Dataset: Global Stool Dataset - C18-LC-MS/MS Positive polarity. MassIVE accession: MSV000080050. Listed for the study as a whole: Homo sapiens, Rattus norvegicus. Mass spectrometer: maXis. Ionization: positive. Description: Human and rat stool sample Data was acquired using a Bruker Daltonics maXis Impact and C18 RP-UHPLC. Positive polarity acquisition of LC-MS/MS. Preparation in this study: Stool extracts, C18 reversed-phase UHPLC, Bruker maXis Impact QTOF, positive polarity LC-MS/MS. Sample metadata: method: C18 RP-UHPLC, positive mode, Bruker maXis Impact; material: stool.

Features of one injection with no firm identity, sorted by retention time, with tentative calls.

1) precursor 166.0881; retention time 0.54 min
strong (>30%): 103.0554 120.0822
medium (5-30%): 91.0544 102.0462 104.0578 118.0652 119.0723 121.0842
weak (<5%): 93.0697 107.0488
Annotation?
Losses from the precursor: CH2O2 to 120.0822. By mass alone: 118.0652 C8H8N+, 91.0544 C7H7+. No formula scored well. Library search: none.

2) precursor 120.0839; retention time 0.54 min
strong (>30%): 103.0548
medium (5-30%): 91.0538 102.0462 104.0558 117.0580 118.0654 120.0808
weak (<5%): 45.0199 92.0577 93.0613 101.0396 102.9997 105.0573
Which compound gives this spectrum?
No formula scored well. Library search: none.

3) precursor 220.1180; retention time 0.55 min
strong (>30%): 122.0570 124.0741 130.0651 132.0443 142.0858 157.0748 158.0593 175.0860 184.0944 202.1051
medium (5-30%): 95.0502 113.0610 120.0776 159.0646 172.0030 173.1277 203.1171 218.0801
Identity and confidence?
Ion formula probably C9H18NO5+.

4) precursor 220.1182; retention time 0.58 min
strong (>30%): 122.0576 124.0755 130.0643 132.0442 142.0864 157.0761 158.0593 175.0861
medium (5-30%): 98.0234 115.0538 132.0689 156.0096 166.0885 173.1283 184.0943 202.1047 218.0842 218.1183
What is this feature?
The ion is C9H18NO5+. This scan alone may not settle the call.

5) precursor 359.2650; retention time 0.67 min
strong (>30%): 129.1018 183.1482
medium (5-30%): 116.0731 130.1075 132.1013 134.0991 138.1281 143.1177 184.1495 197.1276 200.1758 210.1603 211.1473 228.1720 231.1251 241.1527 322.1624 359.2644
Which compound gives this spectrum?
Ion formula probably C17H35N4O4+.
Peak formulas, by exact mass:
129.1018 C6H13N2O+
132.1013 C6H14NO2+
138.1281 C9H16N+
143.1177 C7H15N2O+
183.1482 C10H19N2O+
197.1276 C10H17N2O2+
200.1758 C10H22N3O+
210.1603 C11H20N3O+
241.1527 C12H21N2O3+
359.2644 precursor
Candidates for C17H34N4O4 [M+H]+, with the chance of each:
Lys-Val-Leu, CC(C)CC(NC(=O)C(NC(=O)C(N)CCCCN)C(C)C)C(=O)O (0.26)
Val-Lys-Leu, CC(C)CC(NC(=O)C(CCCCN)NC(=O)C(N)C(C)C)C(=O)O (0.12)
Lys-Val-Ile, CCC(C)C(NC(=O)C(NC(=O)C(N)CCCCN)C(C)C)C(=O)O (0.10)
Val-Lys-Ile, CCC(C)C(NC(=O)C(CCCCN)NC(=O)C(N)C(C)C)C(=O)O (0.04)
other (0.48)

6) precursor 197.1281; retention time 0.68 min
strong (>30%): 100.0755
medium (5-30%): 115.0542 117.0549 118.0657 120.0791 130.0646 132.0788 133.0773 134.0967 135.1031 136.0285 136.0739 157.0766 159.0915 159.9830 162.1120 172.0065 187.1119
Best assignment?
Ion formula probably C10H17N2O2+. May be an in-source fragment.
Peak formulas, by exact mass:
100.0755 C5H10NO+
115.0542 C9H7+
118.0657 C8H8N+
130.0646 C9H8N+
133.0773 C8H9N2+
134.0967 C9H12N+

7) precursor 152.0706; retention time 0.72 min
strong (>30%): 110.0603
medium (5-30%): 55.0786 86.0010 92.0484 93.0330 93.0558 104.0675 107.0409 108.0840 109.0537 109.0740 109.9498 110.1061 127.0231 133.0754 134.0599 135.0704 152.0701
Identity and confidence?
C8H10NO2+; most likely C8H9NO2 as [M+H]+. No structure assigned. This scan alone may not settle the call.
Peak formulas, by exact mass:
92.0484 C6H6N+
93.0330 C6H5O+
110.0603 C6H8NO+
134.0599 C8H8NO+
152.0701 precursor
Candidates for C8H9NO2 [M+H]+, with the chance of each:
N-[(E)-2-(furan-3-yl)ethenyl]acetamide, CC(=O)NC=Cc1ccoc1 (0.07)
Acetaminophen, CC(=O)Nc1ccc(O)cc1 (0.04)
other (0.89)

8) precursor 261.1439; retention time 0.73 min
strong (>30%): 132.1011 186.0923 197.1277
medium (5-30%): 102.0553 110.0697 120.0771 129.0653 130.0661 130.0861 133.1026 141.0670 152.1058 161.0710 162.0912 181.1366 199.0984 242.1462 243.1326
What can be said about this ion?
Ion formula probably C11H21N2O5+.
Peak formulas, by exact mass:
102.0553 C4H8NO2+
129.0653 C5H9N2O2+
130.0661 C9H8N+
130.0861 C6H12NO2+
132.1011 C6H14NO2+
141.0670 C6H9N2O2+
152.1058 C9H14NO+
161.0710 C9H9N2O+
162.0912 C10H12NO+
197.1277 C10H17N2O2+
243.1326 C11H19N2O4+

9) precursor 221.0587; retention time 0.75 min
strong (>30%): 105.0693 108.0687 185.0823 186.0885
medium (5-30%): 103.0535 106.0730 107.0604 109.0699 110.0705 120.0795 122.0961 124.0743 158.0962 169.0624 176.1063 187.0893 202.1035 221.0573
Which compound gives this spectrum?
C10H10ClN4+; most likely C10H9ClN4 as [M+H]+. No structure assigned. This scan alone may not settle the call.
Peak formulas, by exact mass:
103.0535 C8H7+
105.0693 C8H9+
107.0604 C6H7N2+
110.0705 C5H8N3+
120.0795 C8H10N+
185.0823 C10H9N4+
221.0573 precursor

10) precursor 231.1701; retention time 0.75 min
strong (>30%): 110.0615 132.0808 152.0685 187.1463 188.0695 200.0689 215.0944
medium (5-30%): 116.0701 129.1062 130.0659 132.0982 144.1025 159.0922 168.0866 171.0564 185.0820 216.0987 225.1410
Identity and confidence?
Ion formula probably C11H23N2O3+. This scan alone may not settle the call. Some main peaks are unassigned, so the spectrum may be mixed.

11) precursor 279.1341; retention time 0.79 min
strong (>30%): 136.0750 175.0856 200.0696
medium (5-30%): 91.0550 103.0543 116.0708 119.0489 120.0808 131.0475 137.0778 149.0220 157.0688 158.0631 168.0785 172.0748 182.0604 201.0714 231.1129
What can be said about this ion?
C14H19N2O4+; most likely C14H18N2O4 as [M+H]+. No structure assigned. This scan alone may not settle the call.
Peak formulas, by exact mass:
91.0550 C7H7+
103.0543 C8H7+
116.0708 C5H10NO2+
119.0489 C8H7O+
120.0808 C8H10N+
131.0475 C9H7O+
136.0750 C8H10NO+
149.0220 C8H5O3+
172.0748 C11H10NO+
175.0856 C10H11N2O+
182.0604 C12H8NO+
200.0696 C12H10NO2+
231.1129 C13H15N2O2+

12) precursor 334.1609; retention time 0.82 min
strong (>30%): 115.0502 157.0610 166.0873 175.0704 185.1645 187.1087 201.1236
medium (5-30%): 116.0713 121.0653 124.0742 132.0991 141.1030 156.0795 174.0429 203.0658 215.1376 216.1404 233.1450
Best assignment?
Ion formula probably C13H24N3O7+.
Peak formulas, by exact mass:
115.0502 C4H7N2O2+
116.0713 C5H10NO2+
121.0653 C8H9O+
124.0742 C7H10NO+
141.1030 C7H13N2O+
156.0795 C11H10N+
157.0610 C6H9N2O3+
166.0873 C9H12NO2+
175.0704 C6H11N2O4+
185.1645 C10H21N2O+
187.1087 C8H15N2O3+
201.1236 C9H17N2O3+
203.0658 C7H11N2O5+
215.1376 C10H19N2O3+
Candidates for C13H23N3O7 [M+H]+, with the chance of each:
Ser-Asp-Leu, CC(C)CC(NC(=O)C(CC(=O)O)NC(=O)C(N)CO)C(=O)O (0.20)
Ser-Asp-Ile, CCC(C)C(NC(=O)C(CC(=O)O)NC(=O)C(N)CO)C(=O)O (0.07)
Ile-Asp-Ser, CCC(C)C(N)C(=O)NC(CC(=O)O)C(=O)NC(CO)C(=O)O (0.05)
other (0.68)

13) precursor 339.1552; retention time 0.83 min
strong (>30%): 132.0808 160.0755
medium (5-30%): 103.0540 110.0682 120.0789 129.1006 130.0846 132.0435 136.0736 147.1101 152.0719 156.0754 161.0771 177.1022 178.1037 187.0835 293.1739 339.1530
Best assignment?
Losses from the precursor: C6H10O5 to 177.1022, C8H13NO5 to 136.0736. By mass alone: 132.0808 C9H10N+, 103.0540 C8H7+. No formula scored well. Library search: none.

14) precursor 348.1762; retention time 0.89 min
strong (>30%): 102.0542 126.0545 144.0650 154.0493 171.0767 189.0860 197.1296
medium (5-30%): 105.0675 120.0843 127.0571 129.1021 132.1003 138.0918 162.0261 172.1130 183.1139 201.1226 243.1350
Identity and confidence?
[M+H]+ of C14H25N3O7; a weak lead is Ser-Glu-Ile, CCC(C)C(NC(=O)C(CCC(=O)O)NC(=O)C(N)CO)C(=O)O or something close to it.
Peak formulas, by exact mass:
102.0542 C4H8NO2+
126.0545 C6H8NO2+
129.1021 C6H13N2O+
132.1003 C6H14NO2+
138.0918 C8H12NO+
144.0650 C6H10NO3+
154.0493 C7H8NO3+
171.0767 C7H11N2O3+
172.1130 C12H14N+
183.1139 C9H15N2O2+
189.0860 C7H13N2O4+
197.1296 C10H17N2O2+
201.1226 C9H17N2O3+
243.1350 C11H19N2O4+
Candidates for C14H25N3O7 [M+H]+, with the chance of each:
Ser-Glu-Leu, CC(C)CC(NC(=O)C(CCC(=O)O)NC(=O)C(N)CO)C(=O)O (0.12)
Ser-Glu-Ile, CCC(C)C(NC(=O)C(CCC(=O)O)NC(=O)C(N)CO)C(=O)O (0.10)
other (0.78)

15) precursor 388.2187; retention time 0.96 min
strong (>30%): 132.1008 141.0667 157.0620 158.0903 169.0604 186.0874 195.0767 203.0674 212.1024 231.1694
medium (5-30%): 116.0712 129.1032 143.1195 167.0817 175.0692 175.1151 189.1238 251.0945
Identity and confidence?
C16H30N5O6+; most likely C16H29N5O6 as [M+H]+. No structure assigned. This scan alone may not settle the call.
Peak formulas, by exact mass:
116.0712 C5H10NO2+
129.1032 C6H13N2O+
132.1008 C6H14NO2+
141.0667 C6H9N2O2+
167.0817 C8H11N2O2+
169.0604 C7H9N2O3+
186.0874 C7H12N3O3+
189.1238 C8H17N2O3+
195.0767 C9H11N2O3+
203.0674 C7H11N2O5+
212.1024 C9H14N3O3+
231.1694 C11H23N2O3+

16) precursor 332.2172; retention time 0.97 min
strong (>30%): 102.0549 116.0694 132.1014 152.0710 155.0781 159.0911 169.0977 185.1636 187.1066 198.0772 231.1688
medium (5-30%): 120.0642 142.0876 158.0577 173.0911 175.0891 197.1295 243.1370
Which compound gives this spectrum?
Ion formula probably C15H30N3O5+. This scan alone may not settle the call.
Peak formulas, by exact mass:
102.0549 C4H8NO2+
116.0694 C5H10NO2+
120.0642 C4H10NO3+
132.1014 C6H14NO2+
152.0710 C8H10NO2+
159.0911 C10H11N2+
169.0977 C8H13N2O2+
173.0911 C7H13N2O3+
185.1636 C10H21N2O+
187.1066 C8H15N2O3+
197.1295 C10H17N2O2+
231.1688 C11H23N2O3+

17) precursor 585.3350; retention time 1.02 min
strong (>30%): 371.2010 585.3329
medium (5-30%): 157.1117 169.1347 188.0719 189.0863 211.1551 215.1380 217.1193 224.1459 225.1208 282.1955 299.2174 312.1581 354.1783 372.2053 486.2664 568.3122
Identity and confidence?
C25H45N8O8+; most likely C25H44N8O8 as [M+H]+. No structure assigned. This scan alone may not settle the call.
Peak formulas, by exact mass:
169.1347 C9H17N2O+
188.0719 C11H10NO2+
211.1551 C10H19N4O+
282.1955 C18H24N3+
299.2174 C13H27N6O2+
354.1783 C15H24N5O5+
486.2664 C20H36N7O7+
568.3122 C25H42N7O8+
585.3329 precursor
Candidates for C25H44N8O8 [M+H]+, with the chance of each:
CC(C)C(NC(=O)C1CCCN1C(=O)C(CC(=O)O)NC(=O)C(NC(=O)C(N)CCCNC(=N)N)C(C)C)C(=O)O (in silico) (0.15)
other (0.85)

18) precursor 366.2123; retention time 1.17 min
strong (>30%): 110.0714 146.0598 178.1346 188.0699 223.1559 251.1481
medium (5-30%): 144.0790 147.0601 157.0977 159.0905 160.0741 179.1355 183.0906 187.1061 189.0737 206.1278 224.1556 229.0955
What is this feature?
[M+H]+ of C17H27N5O4; a weak lead is CC(C)CC(NC(=O)C(N)Cc1cnc[nH]1)C(=O)N1CCCC1C(=O)O or something close to it. This scan alone may not settle the call.
Peak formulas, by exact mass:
110.0714 C5H8N3+
146.0598 C9H8NO+
157.0977 C7H13N2O2+
159.0905 C10H11N2+
178.1346 C10H16N3+
183.0906 C12H11N2+
188.0699 C11H10NO2+
206.1278 C11H16N3O+
223.1559 C11H19N4O+
251.1481 C12H19N4O2+
Candidates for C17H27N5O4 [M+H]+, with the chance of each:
CC(C)CC(NC(=O)C(N)Cc1cnc[nH]1)C(=O)N1CCCC1C(=O)O (0.36)
CCC(C)C(NC(=O)C(N)Cc1cnc[nH]1)C(=O)N1CCCC1C(=O)O (0.13)
other (0.51)

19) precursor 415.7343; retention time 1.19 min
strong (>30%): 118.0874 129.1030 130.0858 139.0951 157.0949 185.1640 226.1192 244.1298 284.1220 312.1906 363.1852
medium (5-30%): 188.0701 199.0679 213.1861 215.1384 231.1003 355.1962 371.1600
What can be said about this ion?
By mass alone: 129.1030 C6H13N2O+, 118.0874 C5H12NO2+. No formula scored well. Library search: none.

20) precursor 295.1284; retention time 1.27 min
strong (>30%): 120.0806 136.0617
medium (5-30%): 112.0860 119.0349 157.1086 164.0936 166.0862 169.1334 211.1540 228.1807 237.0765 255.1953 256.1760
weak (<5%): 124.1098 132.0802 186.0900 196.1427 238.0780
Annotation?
[M+H]+ of C14H18N2O5; a weak lead is Glutamylphenylalanine, NC(CCC(=O)NC(Cc1ccccc1)C(=O)O)C(=O)O or something close to it. This scan alone may not settle the call.
Peak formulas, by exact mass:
119.0349 C4H7O4+
120.0806 C8H10N+
136.0617 C4H10NO4+
166.0862 C9H12NO2+
186.0900 C12H12NO+
237.0765 C12H13O5+
Candidates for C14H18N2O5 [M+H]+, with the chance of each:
Glutamylphenylalanine, NC(CCC(=O)NC(Cc1ccccc1)C(=O)O)C(=O)O (0.37)
other (0.63)

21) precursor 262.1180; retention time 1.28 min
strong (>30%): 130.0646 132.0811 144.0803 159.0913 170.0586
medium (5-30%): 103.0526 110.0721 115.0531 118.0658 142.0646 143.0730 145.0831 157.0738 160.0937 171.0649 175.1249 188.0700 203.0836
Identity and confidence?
Likely Trp-gly, NC(Cc1c[nH]c2ccccc12)C(=O)NCC(=O)O or a close isomer (C13H15N3O3, [M+H]+). Likely class: Carboxylic acids and derivatives.
Peak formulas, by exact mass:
103.0526 C8H7+
110.0721 C5H8N3+
115.0531 C9H7+
118.0658 C8H8N+
130.0646 C9H8N+
132.0811 C9H10N+
142.0646 C10H8N+
144.0803 C10H10N+
159.0913 C10H11N2+
170.0586 C11H8NO+
188.0700 C11H10NO2+
Candidates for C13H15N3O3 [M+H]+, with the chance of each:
Trp-gly, NC(Cc1c[nH]c2ccccc12)C(=O)NCC(=O)O (0.84)
other (0.16)

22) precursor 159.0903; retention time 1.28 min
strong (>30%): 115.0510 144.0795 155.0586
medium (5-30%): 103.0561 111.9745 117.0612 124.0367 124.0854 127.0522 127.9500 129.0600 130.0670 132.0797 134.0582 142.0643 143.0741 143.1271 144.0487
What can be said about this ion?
Ion formula probably C10H11N2+. This scan alone may not settle the call. Some main peaks are unassigned, so the spectrum may be mixed.

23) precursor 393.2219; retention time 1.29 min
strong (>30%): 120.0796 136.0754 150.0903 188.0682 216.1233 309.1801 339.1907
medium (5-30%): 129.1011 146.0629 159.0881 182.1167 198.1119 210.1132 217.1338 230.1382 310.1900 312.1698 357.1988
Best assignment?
C17H33N2O8+; most likely C17H32N2O8 as [M+H]+. No structure assigned. This scan alone may not settle the call.
Peak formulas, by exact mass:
120.0796 C8H10N+
129.1011 C6H13N2O+
136.0754 C8H10NO+
150.0903 C9H12NO+
182.1167 C10H16NO2+
198.1119 C10H16NO3+
210.1132 C11H16NO3+
216.1233 C10H18NO4+
230.1382 C11H20NO4+
309.1801 C16H25N2O4+
339.1907 C17H27N2O5+
357.1988 C17H29N2O6+

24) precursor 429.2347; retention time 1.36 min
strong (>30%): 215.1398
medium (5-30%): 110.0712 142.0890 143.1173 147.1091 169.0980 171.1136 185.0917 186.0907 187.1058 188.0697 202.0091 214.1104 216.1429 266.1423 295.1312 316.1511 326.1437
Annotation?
C19H33N4O7+; most likely C19H32N4O7 as [M+H]+. No structure assigned. This scan alone may not settle the call.
Peak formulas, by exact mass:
110.0712 C5H8N3+
143.1173 C7H15N2O+
169.0980 C8H13N2O2+
171.1136 C8H15N2O2+
185.0917 C8H13N2O3+
186.0907 C12H12NO+
187.1058 C8H15N2O3+
188.0697 C11H10NO2+
202.0091 C5H4N3O6+
215.1398 C10H19N2O3+
Candidates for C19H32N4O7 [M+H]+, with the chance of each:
CC(C)C(N)C(=O)NC(CC(=O)O)C(=O)N1CCCC1C(=O)NC(C(=O)O)C(C)C (in silico) (0.11)
other (0.89)

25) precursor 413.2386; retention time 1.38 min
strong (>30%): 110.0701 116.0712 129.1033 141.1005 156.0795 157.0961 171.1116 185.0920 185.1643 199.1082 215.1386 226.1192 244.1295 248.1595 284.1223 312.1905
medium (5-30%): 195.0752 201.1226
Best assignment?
By mass alone: 129.1033 C6H13N2O+, 116.0712 C5H10NO2+. No formula scored well. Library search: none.
